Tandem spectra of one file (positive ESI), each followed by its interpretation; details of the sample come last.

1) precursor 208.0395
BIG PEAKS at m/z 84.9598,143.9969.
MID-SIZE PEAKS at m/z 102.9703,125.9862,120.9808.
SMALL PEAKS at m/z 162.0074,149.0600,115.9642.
Probably not a sample metabolite as such: calcium adduct ion, CaC7H10N3O2+. (p = 0.80). RT 352 s.

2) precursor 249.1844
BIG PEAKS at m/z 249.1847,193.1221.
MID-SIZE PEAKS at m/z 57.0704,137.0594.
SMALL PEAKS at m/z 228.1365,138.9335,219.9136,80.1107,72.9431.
[M+H]+ of C16H24O2, probably 3',5'-Bis(tert-butyl)-4'-hydroxyacetophenone, CC(=O)c1cc(C(C)(C)C)c(O)c(C(C)(C)C)c1. (p = 0.75). RT 380 s.
Peak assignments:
- 57.0704 C4H9+ (piece *C(C)(C)C)
- 137.0594 C8H9O2+
- 193.1221 C12H17O2+ (piece *c1cc(C(C)=O)cc(C(C)(C)C)c1O)
- 249.1847 precursor
Ranked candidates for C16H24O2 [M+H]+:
- 0.75 3',5'-Bis(tert-butyl)-4'-hydroxyacetophenone, CC(=O)c1cc(C(C)(C)C)c(O)c(C(C)(C)C)c1
- 0.03 1-(3,5-ditert-butyl-2-hydroxyphenyl)ethanone, CC(=O)c1cc(C(C)(C)C)cc(C(C)(C)C)c1O
- 0.03 7-tert-butyl-2,2,8-trimethyl-3,4-dihydrochromen-6-ol, Cc1c2c(cc(O)c1C(C)(C)C)CCC(C)(C)O2
- 0.19 something else

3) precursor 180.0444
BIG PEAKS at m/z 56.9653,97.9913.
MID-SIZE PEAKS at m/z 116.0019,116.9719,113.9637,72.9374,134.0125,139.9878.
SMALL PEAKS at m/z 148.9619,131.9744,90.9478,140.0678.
Probably not a sample metabolite as such: calcium adduct ion, CaC6H10N3O+. (p = 0.94). RT 361 s.

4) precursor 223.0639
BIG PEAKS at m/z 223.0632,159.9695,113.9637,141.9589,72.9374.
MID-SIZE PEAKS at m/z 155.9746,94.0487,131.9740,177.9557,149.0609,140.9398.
Reads as inorganic or metal-containing ion. (p = 0.80). RT 353 s.

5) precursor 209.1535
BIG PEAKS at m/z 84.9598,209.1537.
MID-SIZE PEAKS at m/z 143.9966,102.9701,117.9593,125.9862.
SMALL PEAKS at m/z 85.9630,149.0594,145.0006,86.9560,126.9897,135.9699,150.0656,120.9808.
Composition C13H21O2+; not identified further. A better scan would help confirm this. Much of the strong signal is not assigned to this ion. RT 374 s.

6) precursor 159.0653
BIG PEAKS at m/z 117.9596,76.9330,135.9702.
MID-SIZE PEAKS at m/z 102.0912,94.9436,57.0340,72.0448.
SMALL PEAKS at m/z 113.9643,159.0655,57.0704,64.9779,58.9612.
Reads as inorganic or metal-containing ion. A better scan would help confirm this. (p = 0.78). RT 366 s.

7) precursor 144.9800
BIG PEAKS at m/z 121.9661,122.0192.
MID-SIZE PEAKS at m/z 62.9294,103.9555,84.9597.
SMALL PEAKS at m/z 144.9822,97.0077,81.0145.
Reads as inorganic or metal-containing ion. (p = 0.80). RT 381 s.

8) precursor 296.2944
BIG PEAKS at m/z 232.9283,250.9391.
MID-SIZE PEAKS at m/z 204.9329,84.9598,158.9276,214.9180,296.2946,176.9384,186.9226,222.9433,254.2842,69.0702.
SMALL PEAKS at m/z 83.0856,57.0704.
Reads as inorganic or metal-containing ion. (p = 0.80). RT 372 s.

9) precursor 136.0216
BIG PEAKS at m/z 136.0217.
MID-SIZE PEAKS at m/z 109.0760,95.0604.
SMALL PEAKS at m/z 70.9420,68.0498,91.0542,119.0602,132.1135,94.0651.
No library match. Formula: undetermined. RT 355 s.

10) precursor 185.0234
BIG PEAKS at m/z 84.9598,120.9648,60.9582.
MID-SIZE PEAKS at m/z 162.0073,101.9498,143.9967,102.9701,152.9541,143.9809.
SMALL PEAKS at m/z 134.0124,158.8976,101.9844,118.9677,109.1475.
Reads as inorganic or metal-containing ion. (p = 0.80). RT 351 s.

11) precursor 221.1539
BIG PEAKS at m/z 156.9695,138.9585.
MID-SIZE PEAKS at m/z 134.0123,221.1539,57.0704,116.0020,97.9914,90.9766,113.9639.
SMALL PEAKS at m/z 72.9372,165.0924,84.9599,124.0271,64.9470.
Best ion formula, uncertain: C14H21O2+. A better scan would help confirm this. Much of the strong signal is not assigned to this ion. RT 366 s.

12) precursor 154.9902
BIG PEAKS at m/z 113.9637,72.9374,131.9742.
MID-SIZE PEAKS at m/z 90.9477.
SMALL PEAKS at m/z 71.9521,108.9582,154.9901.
Reads as inorganic or metal-containing ion. (p = 0.80). RT 361 s.

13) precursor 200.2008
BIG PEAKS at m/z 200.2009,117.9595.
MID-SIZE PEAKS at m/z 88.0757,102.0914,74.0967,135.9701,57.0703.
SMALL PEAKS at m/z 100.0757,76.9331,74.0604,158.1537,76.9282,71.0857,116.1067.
Ion C12H26NO+, likely [M+H]+ of C12H25NO; structure open. Class: Fatty Acyls. (p = 1.00). RT 361 s.
Peak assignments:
- 57.0703 C4H9+
- 71.0857 C5H11+
- 74.0604 C3H8NO+
- 74.0967 C4H12N+
- 88.0757 C4H10NO+
- 100.0757 C5H10NO+
- 102.0914 C5H12NO+ loss of C7H14
- 116.1067 C6H14NO+ loss of C6H12
- 158.1537 C9H20NO+ loss of C3H6
- 200.2009 precursor
Ranked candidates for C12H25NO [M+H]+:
- 0.09 N,N-diethyloctanamide, CCCCCCCC(=O)N(CC)CC
- 0.07 Dodecanamide, CCCCCCCCCCCC(N)=O
- 0.84 something else

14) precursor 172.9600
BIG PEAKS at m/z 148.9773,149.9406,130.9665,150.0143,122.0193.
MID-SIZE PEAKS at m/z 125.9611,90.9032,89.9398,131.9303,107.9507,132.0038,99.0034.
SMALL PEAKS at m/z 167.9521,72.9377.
Reads as inorganic or metal-containing ion. (p = 0.80). RT 363 s.

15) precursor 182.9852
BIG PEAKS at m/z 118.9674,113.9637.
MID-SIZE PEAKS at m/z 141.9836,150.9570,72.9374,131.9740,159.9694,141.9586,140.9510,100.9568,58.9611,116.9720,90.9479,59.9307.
Reads as inorganic or metal-containing ion. (p = 0.80). RT 366 s.

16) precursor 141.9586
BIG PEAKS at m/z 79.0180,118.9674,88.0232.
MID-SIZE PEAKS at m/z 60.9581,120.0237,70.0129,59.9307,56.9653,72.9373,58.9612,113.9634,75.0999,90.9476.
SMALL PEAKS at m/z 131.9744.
Reads as inorganic or metal-containing ion. (p = 0.80). RT 366 s.

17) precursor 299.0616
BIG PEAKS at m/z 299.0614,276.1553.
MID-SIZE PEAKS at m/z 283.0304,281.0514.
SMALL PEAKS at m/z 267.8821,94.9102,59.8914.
Reads as metal adduct ion. A better scan would help confirm this. (p = 0.73). RT 353 s.

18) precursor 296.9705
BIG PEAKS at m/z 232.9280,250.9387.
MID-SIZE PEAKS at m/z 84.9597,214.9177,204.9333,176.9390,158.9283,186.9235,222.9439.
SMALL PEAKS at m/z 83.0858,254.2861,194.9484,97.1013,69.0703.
Reads as inorganic or metal-containing ion. (p = 0.80). RT 369 s.

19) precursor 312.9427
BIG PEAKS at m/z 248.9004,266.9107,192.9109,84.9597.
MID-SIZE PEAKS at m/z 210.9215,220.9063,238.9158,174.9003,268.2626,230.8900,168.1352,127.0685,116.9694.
Reads as inorganic or metal-containing ion. (p = 0.80). RT 348 s.

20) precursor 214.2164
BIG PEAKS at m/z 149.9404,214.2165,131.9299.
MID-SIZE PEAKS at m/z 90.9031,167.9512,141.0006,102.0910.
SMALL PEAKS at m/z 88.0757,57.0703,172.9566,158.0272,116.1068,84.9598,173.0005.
Reads as inorganic or metal-containing ion. (p = 0.80). RT 375 s.

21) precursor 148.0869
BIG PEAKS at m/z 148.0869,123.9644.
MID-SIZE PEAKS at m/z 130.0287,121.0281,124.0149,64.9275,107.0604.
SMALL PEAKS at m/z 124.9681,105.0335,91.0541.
Best ion formula, uncertain: C8H10N3+. A better scan would help confirm this. RT 363 s.

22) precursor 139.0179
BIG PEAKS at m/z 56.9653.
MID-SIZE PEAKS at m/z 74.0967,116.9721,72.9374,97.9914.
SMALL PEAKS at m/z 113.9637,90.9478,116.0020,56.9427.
Reads as inorganic or metal-containing ion. (p = 0.80). RT 370 s.

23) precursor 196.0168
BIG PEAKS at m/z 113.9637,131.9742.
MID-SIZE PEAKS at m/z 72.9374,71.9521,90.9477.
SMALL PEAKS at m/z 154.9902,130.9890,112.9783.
Reads as inorganic or metal-containing ion. (p = 0.80). RT 364 s.

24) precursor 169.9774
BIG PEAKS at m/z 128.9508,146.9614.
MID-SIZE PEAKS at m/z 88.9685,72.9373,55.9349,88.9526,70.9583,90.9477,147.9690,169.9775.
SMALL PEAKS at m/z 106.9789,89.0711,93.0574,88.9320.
Reads as inorganic or metal-containing ion. (p = 0.80). RT 371 s.

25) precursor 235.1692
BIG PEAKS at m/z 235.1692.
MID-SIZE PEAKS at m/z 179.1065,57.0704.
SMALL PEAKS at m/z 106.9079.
Tentatively 3,5-Ditert-butyl-4-hydroxybenzaldehyde, CC(C)(C)c1cc(C=O)cc(C(C)(C)C)c1O or a related isomer (C15H22O2, [M+H]+). (p = 0.52). RT 378 s.
Peak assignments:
- 57.0704 C4H9+
- 179.1065 C11H15O2+ loss of C4H8
- 235.1692 precursor
Ranked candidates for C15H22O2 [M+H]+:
- 0.48 3,5-Ditert-butyl-4-hydroxybenzaldehyde, CC(C)(C)c1cc(C=O)cc(C(C)(C)C)c1O
- 0.14 3,5-Di-tert-butylsalicylaldehyde, CC(C)(C)c1cc(C=O)c(O)c(C(C)(C)C)c1
- 0.11 1-(4-butoxyphenyl)pentan-1-one, CCCCOc1ccc(C(=O)CCCC)cc1
- 0.27 something else

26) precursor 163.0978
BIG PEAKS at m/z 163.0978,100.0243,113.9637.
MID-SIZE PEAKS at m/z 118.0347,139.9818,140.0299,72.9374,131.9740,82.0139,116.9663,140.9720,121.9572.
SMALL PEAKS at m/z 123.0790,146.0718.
Best ion formula, uncertain: C8H11N4+. This spectrum alone may not be enough to confirm it. Much of the strong signal is not assigned to this ion. RT 355 s.

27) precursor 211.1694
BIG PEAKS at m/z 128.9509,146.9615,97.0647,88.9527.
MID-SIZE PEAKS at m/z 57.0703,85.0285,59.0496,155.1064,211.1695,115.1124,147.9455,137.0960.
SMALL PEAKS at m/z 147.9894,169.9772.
Ion C13H23O2+, likely [M+H]+ of C13H22O2; structure open. Much of the strong signal is not assigned to this ion. RT 344 s.

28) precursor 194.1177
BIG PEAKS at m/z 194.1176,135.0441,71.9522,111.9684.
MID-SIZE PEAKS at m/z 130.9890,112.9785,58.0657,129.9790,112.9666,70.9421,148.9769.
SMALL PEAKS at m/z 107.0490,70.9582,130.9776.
Ion C11H16NO2+, likely [M]+ of C11H16NO2; structure open. RT 371 s.

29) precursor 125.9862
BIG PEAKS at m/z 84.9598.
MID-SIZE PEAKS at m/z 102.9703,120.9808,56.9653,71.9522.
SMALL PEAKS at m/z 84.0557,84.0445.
Probably not a sample metabolite as such: calcium adduct ion, CaC3H4NO2+. (p = 0.65). RT 354 s.

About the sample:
Source given for the study: C57BL/6N
Instrument: Q Exactive
Material: drinking water
Method: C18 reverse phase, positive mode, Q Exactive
Time: pre sleep deprivation
Latitude and longitude as deposited: 42.06 N, 87.67 W
Extract: methanol-water (1:1)
Project: ONR Primary - Stool
